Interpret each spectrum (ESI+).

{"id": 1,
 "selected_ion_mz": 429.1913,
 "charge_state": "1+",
 "data": [[81.0341,3],[81.0705,3],[89.0602,11],[95.0870,4],[99.0446,4],[105.0702,5,"C8H9+"],[107.0859,4,"C8H11+"],[109.1016,4],[123.0806,6,"C8H11O+"],[125.0962,8,"C8H13O+"],[133.0649,100,"C9H9O+"],[133.0876,4],[134.0681,11],[224.1647,3],[242.1751,7],[377.2691,8],[395.2801,5]]}
Best ion formula, uncertain: C24H29O7+. This scan alone may not settle the call. Eluted at 4.1 min.

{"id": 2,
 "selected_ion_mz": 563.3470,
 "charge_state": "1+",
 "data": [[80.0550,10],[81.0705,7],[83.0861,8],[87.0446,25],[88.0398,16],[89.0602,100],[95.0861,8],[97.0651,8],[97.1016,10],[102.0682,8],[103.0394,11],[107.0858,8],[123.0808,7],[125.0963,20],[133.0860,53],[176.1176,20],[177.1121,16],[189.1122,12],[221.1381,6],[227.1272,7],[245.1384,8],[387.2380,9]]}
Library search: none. No confident formula. By mass alone: 125.0963 C8H13O+, 123.0808 C8H11O+, 107.0858 C8H11+, 103.0394 C4H7O3+, 97.1016 C7H13+, 97.0651 C6H9O+, 95.0861 C7H11+, 89.0602 C4H9O2+, 88.0398 C3H6NO2+, 87.0446 C4H7O2+, 83.0861 C6H11+, 81.0705 C6H9+. Commonly read as 89.0602 (polyethylene glycol unit), though other structures fit. Eluted at 4.1 min.

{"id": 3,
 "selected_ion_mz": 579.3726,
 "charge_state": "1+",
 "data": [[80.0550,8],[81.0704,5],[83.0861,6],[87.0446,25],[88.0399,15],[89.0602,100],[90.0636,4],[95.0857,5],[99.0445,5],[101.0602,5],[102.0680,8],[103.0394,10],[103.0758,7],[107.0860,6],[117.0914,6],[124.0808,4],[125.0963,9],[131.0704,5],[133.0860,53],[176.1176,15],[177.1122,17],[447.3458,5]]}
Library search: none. No confident formula. By mass alone: 131.0704 C6H11O3+, 125.0963 C8H13O+, 117.0914 C6H13O2+, 107.0860 C8H11+, 103.0758 C5H11O2+, 103.0394 C4H7O3+, 101.0602 C5H9O2+, 89.0602 C4H9O2+, 88.0399 C3H6NO2+, 87.0446 C4H7O2+, 83.0861 C6H11+. Commonly read as 89.0602 (polyethylene glycol unit), though other structures fit. Eluted at 4.1 min.

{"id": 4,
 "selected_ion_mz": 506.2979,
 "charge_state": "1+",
 "data": [[83.0861,16,"C6H11+"],[87.0446,22,"C4H7O2+"],[88.0399,14],[89.0603,100,"C4H9O2+"],[95.0860,10,"C7H11+"],[97.1017,12,"C7H13+"],[101.0602,12,"C5H9O2+"],[103.0396,12,"C4H7O3+"],[107.0859,13,"C8H11+"],[111.0443,10,"C6H7O2+"],[125.0963,25,"C8H13O+"],[133.0860,52],[163.1118,11,"C11H15O+"],[176.1175,11],[177.1122,16,"C8H17O4+"],[189.1122,18,"C9H17O4+"],[191.1069,10,"C12H15O2+"],[227.1277,49,"C12H19O4+"],[228.1312,10],[245.1378,28,"C12H21O5+"],[453.2475,13,"C24H37O8+ (loss of 2 H2O + NH3)"],[471.2593,18,"C24H39O9+ (loss of H2O + NH3)"]]}
Best ion formula, uncertain: C24H44NO10+. This scan alone may not settle the call. Eluted at 4.1 min.

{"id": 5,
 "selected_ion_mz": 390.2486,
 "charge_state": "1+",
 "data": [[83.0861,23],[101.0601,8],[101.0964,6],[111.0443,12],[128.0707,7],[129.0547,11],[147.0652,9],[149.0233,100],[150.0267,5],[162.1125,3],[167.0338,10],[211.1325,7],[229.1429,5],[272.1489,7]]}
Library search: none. No confident formula. By mass alone: 129.0547 C6H9O3+, 128.0707 C6H10NO2+, 111.0443 C6H7O2+, 101.0964 C6H13O+, 101.0601 C5H9O2+, 83.0861 C6H11+. Eluted at 4.1 min.

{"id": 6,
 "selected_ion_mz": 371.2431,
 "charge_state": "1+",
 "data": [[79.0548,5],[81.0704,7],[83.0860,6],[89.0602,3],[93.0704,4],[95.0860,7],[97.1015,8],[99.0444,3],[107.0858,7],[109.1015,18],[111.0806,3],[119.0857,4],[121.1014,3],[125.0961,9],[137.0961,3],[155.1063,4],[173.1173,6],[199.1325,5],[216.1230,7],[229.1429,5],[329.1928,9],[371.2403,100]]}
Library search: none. No confident formula. By mass alone: 137.0961 C9H13O+, 125.0961 C8H13O+, 121.1014 C9H13+, 119.0857 C9H11+, 111.0806 C7H11O+, 109.1015 C8H13+, 107.0858 C8H11+, 99.0444 C5H7O2+, 97.1015 C7H13+, 95.0860 C7H11+, 93.0704 C7H9+, 89.0602 C4H9O2+, 83.0860 C6H11+, 81.0704 C6H9+, 79.0548 C6H7+. Commonly read as 89.0602 (polyethylene glycol unit), though other structures fit. Eluted at 4.1 min.

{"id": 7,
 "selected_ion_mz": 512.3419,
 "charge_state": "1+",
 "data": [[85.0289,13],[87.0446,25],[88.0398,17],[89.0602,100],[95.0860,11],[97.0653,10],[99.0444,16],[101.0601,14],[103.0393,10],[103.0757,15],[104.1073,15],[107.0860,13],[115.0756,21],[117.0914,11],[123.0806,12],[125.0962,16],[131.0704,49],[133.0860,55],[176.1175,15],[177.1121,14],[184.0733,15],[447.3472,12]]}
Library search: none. Tentative formulas, best first: C24H50NO10+ (92% of fragment height). If C24H50NO10+: peaks explained: 177.1121 C8H17O4+, 131.0704 C6H11O3+, 125.0962 C8H13O+, 123.0806 C8H11O+, 117.0914 C6H13O2+, 115.0756 C6H11O2+, 107.0860 C8H11+, 103.0757 C5H11O2+, 103.0393 C4H7O3+, 101.0601 C5H9O2+, 99.0444 C5H7O2+, 97.0653 C6H9O+, 95.0860 C7H11+, 89.0602 C4H9O2+, 87.0446 C4H7O2+, 85.0289 C4H5O2+. Eluted at 4.1 min.

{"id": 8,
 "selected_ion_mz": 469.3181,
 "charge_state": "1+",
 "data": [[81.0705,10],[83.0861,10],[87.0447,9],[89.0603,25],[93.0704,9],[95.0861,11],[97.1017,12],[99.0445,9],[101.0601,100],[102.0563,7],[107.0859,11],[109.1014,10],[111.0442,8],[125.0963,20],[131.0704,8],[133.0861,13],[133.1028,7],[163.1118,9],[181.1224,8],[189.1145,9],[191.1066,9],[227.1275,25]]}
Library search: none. No confident formula. By mass alone: 163.1118 C11H15O+, 131.0704 C6H11O3+, 125.0963 C8H13O+, 111.0442 C6H7O2+, 109.1014 C8H13+, 107.0859 C8H11+, 101.0601 C5H9O2+, 99.0445 C5H7O2+, 97.1017 C7H13+, 95.0861 C7H11+, 93.0704 C7H9+, 89.0603 C4H9O2+, 87.0447 C4H7O2+, 83.0861 C6H11+, 81.0705 C6H9+. Commonly read as 89.0603 (polyethylene glycol unit), though other structures fit. Eluted at 4.1 min.

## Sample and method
Source: Homo sapiens
Instrument: Q Exactive
Study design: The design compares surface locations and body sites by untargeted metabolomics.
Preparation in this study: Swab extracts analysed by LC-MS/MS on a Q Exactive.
Sample: material: skin swab
Study: MS Human habitat Group 3
Tags: Human Habitats, Environmental Chemistry, GNPS, MS 2016
Repository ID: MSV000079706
